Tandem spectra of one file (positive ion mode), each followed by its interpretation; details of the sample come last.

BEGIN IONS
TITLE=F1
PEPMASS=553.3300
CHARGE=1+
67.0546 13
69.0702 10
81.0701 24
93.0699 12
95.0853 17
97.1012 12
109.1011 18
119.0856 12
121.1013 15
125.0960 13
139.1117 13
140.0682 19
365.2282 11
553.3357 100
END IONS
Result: Low-mass fragments fit 119.0856 C9H11+, 109.1011 C8H13+, 97.1012 C7H13+, 95.0853 C7H11+, 93.0699 C7H9+, 81.0701 C6H9+, 69.0702 C5H9+, 67.0546 C5H7+. tR 4.8 min.

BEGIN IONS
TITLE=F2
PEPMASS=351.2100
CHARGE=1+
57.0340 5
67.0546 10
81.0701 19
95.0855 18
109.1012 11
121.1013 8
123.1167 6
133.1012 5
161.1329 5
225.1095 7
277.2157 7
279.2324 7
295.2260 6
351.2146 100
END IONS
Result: Low-mass fragments fit 161.1329 C12H17+, 123.1167 C9H15+, 109.1012 C8H13+, 95.0855 C7H11+, 81.0701 C6H9+, 67.0546 C5H7+, 57.0340 C3H5O+. Ranked ion formulas (unconfirmed): C19H31N2O2S+ (90% of fragment height). tR 4.6 min.

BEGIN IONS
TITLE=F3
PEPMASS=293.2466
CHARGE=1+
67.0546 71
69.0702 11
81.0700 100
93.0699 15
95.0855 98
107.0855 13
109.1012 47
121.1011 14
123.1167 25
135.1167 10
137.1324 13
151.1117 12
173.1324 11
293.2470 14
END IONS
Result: Tentatively the lipid FA 18:3 methyl ester (C19H32O2, [M+H]+). Confidence 0.59. tR 4.8 min.
Peak assignments: 67.0546 C5H7+; 69.0702 C5H9+; 81.0700 C6H9+; 93.0699 C7H9+; 95.0855 C7H11+; 107.0855 C8H11+; 109.1012 C8H13+; 123.1167 C9H15+; 135.1167 C10H15+; 137.1324 C10H17+; 151.1117 C10H15O+; 293.2470 C19H33O2+ precursor

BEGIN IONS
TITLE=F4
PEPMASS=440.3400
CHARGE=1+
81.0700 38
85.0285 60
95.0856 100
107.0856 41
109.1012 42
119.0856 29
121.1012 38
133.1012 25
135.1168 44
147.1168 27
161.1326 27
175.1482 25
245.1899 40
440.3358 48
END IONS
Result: Low-mass fragments fit 161.1326 C12H17+, 147.1168 C11H15+, 135.1168 C10H15+, 119.0856 C9H11+, 109.1012 C8H13+, 107.0856 C8H11+, 95.0856 C7H11+, 85.0285 C4H5O2+, 81.0700 C6H9+. Ranked ion formulas (unconfirmed): C25H46NO5+ (94% of fragment height). tR 4.8 min.

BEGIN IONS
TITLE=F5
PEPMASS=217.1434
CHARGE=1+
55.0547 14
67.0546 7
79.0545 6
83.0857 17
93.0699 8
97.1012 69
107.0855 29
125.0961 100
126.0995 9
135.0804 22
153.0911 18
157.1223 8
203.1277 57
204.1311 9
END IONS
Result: [M+H]+ of C11H20O4, probably Dimethyl azelate, COC(=O)CCCCCCCC(=O)OC. Class: Fatty Acyls. Confidence 0.70. tR 4.5 min.
Ranked candidates for C11H20O4 [M+H]+: Dimethyl azelate, COC(=O)CCCCCCCC(=O)OC, p=70%; 10-Methoxy-10-oxodecanoic acid, COC(=O)CCCCCCCCC(=O)O, p=4%; something else, p=26%
Peak assignments: 55.0547 C4H7+; 67.0546 C5H7+; 79.0545 C6H7+; 83.0857 C6H11+; 93.0699 C7H9+; 97.1012 C7H13+; 107.0855 C8H11+; 125.0961 C8H13O+; 135.0804 C9H11O+; 153.0911 C9H13O2+; 157.1223 C9H17O2+; 203.1277 C10H19O4+

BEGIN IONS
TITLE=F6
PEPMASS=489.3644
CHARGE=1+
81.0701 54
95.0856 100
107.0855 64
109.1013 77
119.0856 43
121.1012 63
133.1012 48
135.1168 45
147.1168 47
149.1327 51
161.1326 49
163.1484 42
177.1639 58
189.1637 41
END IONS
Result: Low-mass fragments fit 163.1484 C12H19+, 161.1326 C12H17+, 149.1327 C11H17+, 147.1168 C11H15+, 135.1168 C10H15+, 119.0856 C9H11+, 109.1013 C8H13+, 107.0855 C8H11+, 95.0856 C7H11+, 81.0701 C6H9+. Ranked ion formulas (unconfirmed): C24H49N4O6+ (100% of fragment height). tR 4.6 min.

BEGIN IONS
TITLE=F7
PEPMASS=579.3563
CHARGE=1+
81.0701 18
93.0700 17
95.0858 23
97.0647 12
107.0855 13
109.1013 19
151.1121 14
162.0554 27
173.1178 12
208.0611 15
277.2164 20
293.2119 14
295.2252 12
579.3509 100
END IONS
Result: Low-mass fragments fit 109.1013 C8H13+, 107.0855 C8H11+, 95.0858 C7H11+, 93.0700 C7H9+, 81.0701 C6H9+. tR 4.6 min.

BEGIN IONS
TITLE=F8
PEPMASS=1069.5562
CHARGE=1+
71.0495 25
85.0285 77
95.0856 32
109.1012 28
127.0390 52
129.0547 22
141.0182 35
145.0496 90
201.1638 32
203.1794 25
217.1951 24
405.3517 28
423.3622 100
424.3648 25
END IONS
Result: [M+H]+ of C54H84O21; probably Soyasaponin bg, CC1=C(O)C(=O)CC(OC2CC(C)(C)CC3C4=CCC5C6(C)CCC(OC7OC(C(=O)O)C(O)C(O)C7OC7OC(CO)C(O)C(O)C7OC7OC(C)C(O)C(O)C7O)C(C)(CO)C6CCC5(C)C4(C)CCC23C)O1 or a near isomer. Confidence 0.90. tR 4.6 min.
Ranked candidates: Soyasaponin bg, CC1=C(O)C(=O)CC(OC2CC(C)(C)CC3C4=CCC5C6(C)CCC(OC7OC(C(=O)O)C(O)C(O)C7OC7OC(CO)C(O)C(O)C7OC7OC(C)C(O)C(O)C7O)C(C)(CO)C6CCC5(C)C4(C)CCC23C)O1 as [M+H]+, p=21%; Primulic acid, CC1OC(OC2C(OC3CCC4(C)C(CCC5(C)C4CC=C4C6CC(C)(C)CCC6(CO)C(O)CC45C)C3(C)C)OC(C(=O)O)C(OC3OC(COC4OC(CO)C(O)C(O)C4O)C(O)C(O)C3O)C2O)C(O)C(O)C1O as [M+H-2H2O]+, p=3%; something else, p=76%
Peak assignments: 71.0495 C4H7O+; 85.0285 C4H5O2+; 95.0856 C7H11+; 109.1012 C8H13+; 127.0390 C6H7O3+; 129.0547 C6H9O3+; 141.0182 C6H5O4+; 145.0496 C6H9O4+; 201.1638 C15H21+; 203.1794 C15H23+; 217.1951 C16H25+; 405.3517 C30H45+; 423.3622 C30H47O+

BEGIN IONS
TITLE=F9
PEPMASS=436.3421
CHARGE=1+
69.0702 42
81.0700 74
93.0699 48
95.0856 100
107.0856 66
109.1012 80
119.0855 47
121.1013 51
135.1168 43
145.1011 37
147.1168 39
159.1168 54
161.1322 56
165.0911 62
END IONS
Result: C26H46NO4+; most likely C26H42O4 as [M+NH4]+. No structure assigned. A better scan would help confirm this. Confidence 0.77. tR 4.7 min.
Ranked candidates for C26H42O4 [M+NH4]+: CCC1C(=O)C2C3CCC(C(C)CCC(=O)O)C3(C)CCC2C2(C)CCC(O)CC12, p=10%; CCOC(=O)CCC(C)C1CCC2C3CCC4CC(O)CCC4(C)C3CC(=O)C12C (in silico), p=9%; COC(=O)CCC(C)C1CCC2C3CCC4CC(OC)CCC4(C)C3CC(=O)C12C, p=6%; CC(=O)OC1CCC2(C)C(CCC3C2CCC2(C)C(C(C)CCC(=O)O)CCC32)C1, p=4%; CCC1C(O)C2C3CCC(C(C)CCC(=O)O)C3=C(C)CC2C2(C)CCC(O)CC12, p=3%; something else, p=68%
Peak assignments: 69.0702 C5H9+; 81.0700 C6H9+; 93.0699 C7H9+; 95.0856 C7H11+; 107.0856 C8H11+; 109.1012 C8H13+; 119.0855 C9H11+; 135.1168 C10H15+; 145.1011 C11H13+; 147.1168 C11H15+; 159.1168 C12H15+; 161.1322 C12H17+; 165.0911 C10H13O2+

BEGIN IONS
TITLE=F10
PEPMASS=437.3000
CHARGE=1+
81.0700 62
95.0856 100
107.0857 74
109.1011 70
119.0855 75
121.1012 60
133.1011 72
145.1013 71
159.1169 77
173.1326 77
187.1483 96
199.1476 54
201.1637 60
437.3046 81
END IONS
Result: Ranked ion formulas (unconfirmed): C24H41N2O5+ (100% of fragment height). The first would be C24H40N2O5 as [M+H]+. If C24H41N2O5+: fragments: 201.1637 C15H21+, 199.1476 C15H19+, 187.1483 C14H19+, 173.1326 C13H17+, 159.1169 C12H15+, 145.1013 C11H13+, 119.0855 C9H11+, 109.1011 C8H13+, 107.0857 C8H11+, 95.0856 C7H11+, 81.0700 C6H9+. tR 4.7 min.

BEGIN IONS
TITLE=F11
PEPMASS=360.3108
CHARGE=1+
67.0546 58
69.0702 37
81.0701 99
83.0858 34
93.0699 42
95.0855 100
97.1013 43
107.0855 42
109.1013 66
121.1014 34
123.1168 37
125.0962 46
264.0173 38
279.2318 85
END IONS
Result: C20H42NO4+; most likely C20H38O4 as [M+NH4]+. No structure assigned. Confidence 0.84. tR 4.6 min.
Peak assignments: 67.0546 C5H7+; 69.0702 C5H9+; 81.0701 C6H9+; 83.0858 C6H11+; 93.0699 C7H9+; 95.0855 C7H11+; 97.1013 C7H13+; 107.0855 C8H11+; 109.1013 C8H13+; 123.1168 C9H15+; 125.0962 C8H13O+; 279.2318 C18H31O2+

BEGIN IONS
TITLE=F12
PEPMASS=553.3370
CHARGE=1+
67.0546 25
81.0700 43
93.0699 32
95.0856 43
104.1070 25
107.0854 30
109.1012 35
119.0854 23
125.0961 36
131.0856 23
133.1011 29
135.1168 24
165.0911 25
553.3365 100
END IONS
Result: Low-mass fragments fit 135.1168 C10H15+, 131.0856 C10H11+, 119.0854 C9H11+, 109.1012 C8H13+, 107.0854 C8H11+, 104.1070 C5H14NO+, 95.0856 C7H11+, 93.0699 C7H9+, 81.0700 C6H9+, 67.0546 C5H7+. Possible markers: 104.1070 (choline). tR 4.6 min.

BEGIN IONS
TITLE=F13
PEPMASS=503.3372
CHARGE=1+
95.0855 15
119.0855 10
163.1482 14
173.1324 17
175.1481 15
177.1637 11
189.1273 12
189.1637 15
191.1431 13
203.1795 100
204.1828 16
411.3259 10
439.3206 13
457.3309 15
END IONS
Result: Tentatively Medicagenic acid, CC1(C)CCC2(C(=O)O)CCC3(C)C(=CCC4C5(C)CC(O)C(O)C(C)(C(=O)O)C5CCC43C)C2C1 (C30H46O6, [M+H]+). Class: Prenol lipids. Confidence 0.50. tR 4.8 min.
Ranked candidates for C30H46O6 [M+H]+: Medicagenic acid, CC1(C)CCC2(C(=O)O)CCC3(C)C(=CCC4C5(C)CC(O)C(O)C(C)(C(=O)O)C5CCC43C)C2C1, p=50%; something else, p=50%
Peak assignments: 95.0855 C7H11+; 119.0855 C9H11+; 163.1482 C12H19+; 173.1324 C13H17+; 175.1481 C13H19+; 177.1637 C13H21+; 189.1273 C13H17O+; 189.1637 C14H21+; 191.1431 C13H19O+; 203.1795 C15H23+; 411.3259 C28H43O2+; 439.3206 C29H43O3+; 457.3309 C29H45O4+

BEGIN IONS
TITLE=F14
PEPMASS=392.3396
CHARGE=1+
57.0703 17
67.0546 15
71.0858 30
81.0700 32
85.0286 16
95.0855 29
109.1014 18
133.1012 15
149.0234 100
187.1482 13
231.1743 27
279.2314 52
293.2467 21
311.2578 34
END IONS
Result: C21H46NO5+; most likely C21H42O5 as [M+NH4]+. No structure assigned. Class: Fatty Acyls. Confidence 0.93. tR 4.6 min.
Ranked candidates for C21H42O5 [M+NH4]+: 10,13,15-trimethoxyoctadecanoic acid, CCCC(CC(CCC(CCCCCCCCC(=O)O)OC)OC)OC, p=5%; 9,12,15-trimethoxyoctadecanoic acid, CCCC(CCC(CCC(CCCCCCCC(=O)O)OC)OC)OC, p=4%; 6,9,12-trimethoxyoctadecanoic acid, CCCCCCC(CCC(CCC(CCCCC(=O)O)OC)OC)OC, p=4%; 9,13,15-trimethoxyoctadecanoic acid, CCCC(CC(CCCC(CCCCCCCC(=O)O)OC)OC)OC, p=4%; COC(=O)CCCCCCCC(OC)C(CCCCCCCCO)OC (in silico), p=3%; something else, p=80%
Peak assignments: 57.0703 C4H9+; 67.0546 C5H7+; 71.0858 C5H11+; 81.0700 C6H9+; 85.0286 C4H5O2+; 95.0855 C7H11+; 109.1014 C8H13+; 187.1482 C14H19+; 279.2314 C18H31O2+; 293.2467 C19H33O2+; 311.2578 C19H35O3+

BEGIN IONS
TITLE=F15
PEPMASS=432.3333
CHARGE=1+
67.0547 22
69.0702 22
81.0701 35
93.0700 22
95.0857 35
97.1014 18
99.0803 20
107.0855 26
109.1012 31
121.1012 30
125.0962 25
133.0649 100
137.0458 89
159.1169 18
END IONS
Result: Low-mass fragments fit 159.1169 C12H15+, 109.1012 C8H13+, 107.0855 C8H11+, 97.1014 C7H13+, 95.0857 C7H11+, 93.0700 C7H9+, 81.0701 C6H9+, 69.0702 C5H9+, 67.0547 C5H7+. tR 4.6 min.

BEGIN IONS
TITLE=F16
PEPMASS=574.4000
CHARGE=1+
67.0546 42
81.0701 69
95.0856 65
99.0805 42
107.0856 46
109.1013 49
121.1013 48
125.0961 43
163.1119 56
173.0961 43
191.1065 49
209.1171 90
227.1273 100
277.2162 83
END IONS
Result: Low-mass fragments fit 109.1013 C8H13+, 107.0856 C8H11+, 95.0856 C7H11+, 81.0701 C6H9+, 67.0546 C5H7+. Ranked ion formulas (unconfirmed): C34H57NO4P+ (100% of fragment height). tR 4.6 min.

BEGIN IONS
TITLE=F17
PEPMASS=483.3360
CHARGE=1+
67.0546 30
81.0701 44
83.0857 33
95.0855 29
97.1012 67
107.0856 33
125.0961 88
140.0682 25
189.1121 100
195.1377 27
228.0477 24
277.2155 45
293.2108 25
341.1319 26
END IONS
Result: Low-mass fragments fit 107.0856 C8H11+, 97.1012 C7H13+, 95.0855 C7H11+, 83.0857 C6H11+, 81.0701 C6H9+, 67.0546 C5H7+. tR 4.8 min.

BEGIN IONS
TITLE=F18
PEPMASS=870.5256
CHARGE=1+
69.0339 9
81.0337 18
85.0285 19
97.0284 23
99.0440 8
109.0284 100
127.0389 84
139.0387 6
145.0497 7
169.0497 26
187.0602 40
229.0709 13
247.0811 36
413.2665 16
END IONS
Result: C45H76NO15+; most likely C45H72O15 as [M+NH4]+. No structure assigned. Class: Prenol lipids. Confidence 0.89. tR 4.7 min.
Peak assignments: 69.0339 C4H5O+; 81.0337 C5H5O+; 85.0285 C4H5O2+; 97.0284 C5H5O2+; 99.0440 C5H7O2+; 109.0284 C6H5O2+; 127.0389 C6H7O3+; 139.0387 C7H7O3+; 145.0497 C6H9O4+; 169.0497 C8H9O4+; 187.0602 C8H11O5+; 229.0709 C10H13O6+; 247.0811 C10H15O7+; 413.2665 C26H37O4+

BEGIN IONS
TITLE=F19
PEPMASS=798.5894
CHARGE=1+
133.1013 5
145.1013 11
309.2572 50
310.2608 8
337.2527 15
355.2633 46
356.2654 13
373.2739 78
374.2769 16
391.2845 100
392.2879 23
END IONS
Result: [2M+NH4]+ of C24H38O4; probably 12-Ketolithocholic acid, CC(CCC(=O)O)C1CCC2C3CCC4CC(O)CCC4(C)C3CC(=O)C12C or a near isomer. Class: Steroids and steroid derivatives. Another ion of the same compound would help confirm this. Confidence 0.73. tR 4.7 min.
Peak assignments: 145.1013 C11H13+; 309.2572 C23H33+; 337.2527 C24H33O+; 355.2633 C24H35O2+; 373.2739 C24H37O3+; 391.2845 C24H39O4+

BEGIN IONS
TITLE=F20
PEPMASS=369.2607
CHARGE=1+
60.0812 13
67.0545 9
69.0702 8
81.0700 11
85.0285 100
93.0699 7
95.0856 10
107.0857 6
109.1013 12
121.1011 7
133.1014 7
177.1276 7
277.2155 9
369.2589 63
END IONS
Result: Ion formula probably C19H38NaO5+. Confidence 0.54. tR 4.6 min.
Peak assignments: 67.0545 C5H7+; 69.0702 C5H9+; 81.0700 C6H9+; 85.0285 C4H5O2+; 93.0699 C7H9+; 95.0856 C7H11+; 107.0857 C8H11+; 109.1013 C8H13+; 177.1276 C12H17O+; 369.2589 C19H38NaO5+ precursor

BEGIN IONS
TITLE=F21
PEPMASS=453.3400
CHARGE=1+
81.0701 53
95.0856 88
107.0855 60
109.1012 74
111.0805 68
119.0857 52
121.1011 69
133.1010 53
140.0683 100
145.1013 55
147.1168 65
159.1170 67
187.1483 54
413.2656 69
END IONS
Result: Composition C30H45O3+; not identified further. Confidence 1.00. tR 4.5 min.
Peak assignments: 81.0701 C6H9+; 95.0856 C7H11+; 107.0855 C8H11+; 109.1012 C8H13+; 111.0805 C7H11O+; 119.0857 C9H11+; 145.1013 C11H13+; 147.1168 C11H15+; 159.1170 C12H15+; 187.1483 C14H19+

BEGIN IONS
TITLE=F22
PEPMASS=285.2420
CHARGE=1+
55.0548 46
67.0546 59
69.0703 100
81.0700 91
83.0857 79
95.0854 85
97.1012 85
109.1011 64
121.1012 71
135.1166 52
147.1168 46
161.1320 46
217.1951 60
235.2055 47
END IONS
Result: Composition C17H33O3+; not identified further. Class: Fatty Acyls. Confidence 1.00. tR 4.7 min.
Peak assignments: 55.0548 C4H7+; 67.0546 C5H7+; 69.0703 C5H9+; 81.0700 C6H9+; 83.0857 C6H11+; 95.0854 C7H11+; 97.1012 C7H13+; 109.1011 C8H13+; 135.1166 C10H15+; 147.1168 C11H15+; 217.1951 C16H25+; 235.2055 C16H27O+

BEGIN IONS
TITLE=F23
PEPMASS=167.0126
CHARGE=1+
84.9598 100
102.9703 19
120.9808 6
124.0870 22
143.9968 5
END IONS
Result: Probably not a sample metabolite as such: calcium adduct ion, CaC5H7N2O2+. Confidence 0.89. tR 4.5 min.

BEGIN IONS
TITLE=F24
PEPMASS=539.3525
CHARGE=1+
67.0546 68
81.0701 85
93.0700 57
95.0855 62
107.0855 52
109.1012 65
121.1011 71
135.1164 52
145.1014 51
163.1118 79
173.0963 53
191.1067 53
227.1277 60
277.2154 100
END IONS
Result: Low-mass fragments fit 145.1014 C11H13+, 135.1164 C10H15+, 109.1012 C8H13+, 107.0855 C8H11+, 95.0855 C7H11+, 93.0700 C7H9+, 81.0701 C6H9+, 67.0546 C5H7+. Ranked ion formulas (unconfirmed): C37H47O3+ (95% of fragment height); C25H51N2O10+ (100% of fragment height). tR 4.6 min.

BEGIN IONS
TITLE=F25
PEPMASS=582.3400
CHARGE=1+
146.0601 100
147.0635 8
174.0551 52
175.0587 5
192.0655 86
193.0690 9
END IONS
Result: Composition C34H48NO7+; not identified further. Class: Steroids and steroid derivatives. A better scan would help confirm this. Confidence 0.93. tR 4.8 min.
Peak assignments: 146.0601 C9H8NO+; 174.0551 C10H8NO2+; 192.0655 C10H10NO3+

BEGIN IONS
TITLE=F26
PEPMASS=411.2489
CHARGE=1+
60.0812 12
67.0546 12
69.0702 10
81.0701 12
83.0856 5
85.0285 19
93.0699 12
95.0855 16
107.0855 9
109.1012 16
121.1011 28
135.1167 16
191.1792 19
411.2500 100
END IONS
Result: Ion formula probably C24H36NaO4+. A better scan would help confirm this. Confidence 0.72. tR 4.8 min.
Peak assignments: 67.0546 C5H7+; 69.0702 C5H9+; 81.0701 C6H9+; 83.0856 C6H11+; 85.0285 C4H5O2+; 93.0699 C7H9+; 95.0855 C7H11+; 107.0855 C8H11+; 109.1012 C8H13+; 135.1167 C10H15+; 191.1792 C14H23+; 411.2500 C24H36NaO4+ precursor

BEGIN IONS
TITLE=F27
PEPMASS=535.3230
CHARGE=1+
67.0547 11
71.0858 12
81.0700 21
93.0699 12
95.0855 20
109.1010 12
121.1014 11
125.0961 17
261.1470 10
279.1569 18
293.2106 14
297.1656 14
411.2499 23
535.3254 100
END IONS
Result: Low-mass fragments fit 109.1010 C8H13+, 95.0855 C7H11+, 93.0699 C7H9+, 81.0700 C6H9+, 71.0858 C5H11+, 67.0547 C5H7+. Ranked ion formulas (unconfirmed): C28H48NaO8+ (100% of fragment height). tR 4.8 min.

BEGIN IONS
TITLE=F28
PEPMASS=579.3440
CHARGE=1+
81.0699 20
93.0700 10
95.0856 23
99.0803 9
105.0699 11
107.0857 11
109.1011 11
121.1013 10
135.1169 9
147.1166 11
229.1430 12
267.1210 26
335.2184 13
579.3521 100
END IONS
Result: Low-mass fragments fit 147.1166 C11H15+, 135.1169 C10H15+, 109.1011 C8H13+, 107.0857 C8H11+, 105.0699 C8H9+, 95.0856 C7H11+, 93.0700 C7H9+, 81.0699 C6H9+. Ranked ion formulas (unconfirmed): C34H47N2O6+ (100% of fragment height). tR 4.7 min.

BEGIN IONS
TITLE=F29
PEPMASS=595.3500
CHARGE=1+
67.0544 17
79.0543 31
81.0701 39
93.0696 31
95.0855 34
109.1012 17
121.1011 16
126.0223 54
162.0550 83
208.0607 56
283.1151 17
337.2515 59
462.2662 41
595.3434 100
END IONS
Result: Low-mass fragments fit 109.1012 C8H13+, 95.0855 C7H11+, 93.0696 C7H9+, 81.0701 C6H9+, 79.0543 C6H7+, 67.0544 C5H7+. tR 4.7 min.

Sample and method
Organism or sample type: Mus musculus
Instrument: Q Exactive
Preparation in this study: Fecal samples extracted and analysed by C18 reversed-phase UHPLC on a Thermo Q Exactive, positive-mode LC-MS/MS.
Time: before sleep disruption
Material: feces
Medium: regular chow diet
Treatment: control (no sleep disruption)
Method: C18 RP UHPLC, Q Exactive, positive mode
Latitude and longitude as deposited: 42.06 N, 87.67 W
Strain: C57BL/6N
Data set: ONR MouseStudy
Tags: Sleep Disruption
